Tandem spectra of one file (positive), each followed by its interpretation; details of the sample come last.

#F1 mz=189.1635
81.0701:160[C6H9+] 91.0542:36[C7H7+ (loss of C7H14)] 93.0700:45[C7H9+ (loss of C7H12)] 95.0855:308[C7H11+ (loss of C7H10)] 105.0695:183[C8H9+ (loss of C6H12)] 107.0853:145[C8H11+ (loss of C6H10)] 109.1010:92[C8H13+ (loss of C6H8)] 119.0855:283[C9H11+ (loss of C5H10)] 121.1010:68[C9H13+ (loss of C5H8)] 133.1011:452[C10H13+ (loss of C4H8)] 146.1047:27 147.1166:260[C11H15+ (loss of C3H6)] 149.0233:849 161.1324:227[C12H17+ (loss of C2H4)] 189.1636:999[C14H21+ precursor]
Call: Composition C14H21+; not identified further. (p = 1.00). tR 5.0 min.
Ranked candidates for C14H22O [M+H-H2O]+: C=C(C)C1CCC2(C)CCC(O)C=C2C1 (9%); CC1(O)CCC2C=CCC3C(C21)C3(C)C (in silico) (3%); CC1=CC2(C=CC(C)O2)C(C(C)C)CC1 (3%); other (85%)

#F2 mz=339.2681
62.0613:48 81.0700:85[C6H9+] 93.0702:66[C7H9+] 124.0695:57 256.1380:56 316.6595:74 321.2578:565[C24H33+ (loss of H2O)] 339.2682:999[C24H35O+ precursor]
Call: Composition C24H35O+; not identified further. This scan alone may not settle the call. (p = 0.93). tR 5.0 min.

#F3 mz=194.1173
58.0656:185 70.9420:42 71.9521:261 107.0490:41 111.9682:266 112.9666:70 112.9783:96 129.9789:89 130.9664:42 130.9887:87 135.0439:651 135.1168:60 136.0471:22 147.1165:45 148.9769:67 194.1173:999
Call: Ion C11H16NO2+, likely [M]+ of C11H16NO2; structure open. tR 5.2 min.

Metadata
Species: Rattus
Mass spectrometer: Q Exactive
Preparation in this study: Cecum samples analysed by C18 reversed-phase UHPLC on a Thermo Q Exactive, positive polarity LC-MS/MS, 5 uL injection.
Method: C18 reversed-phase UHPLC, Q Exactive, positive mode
Material: cecum
Dataset: SEED - Rat Cecum
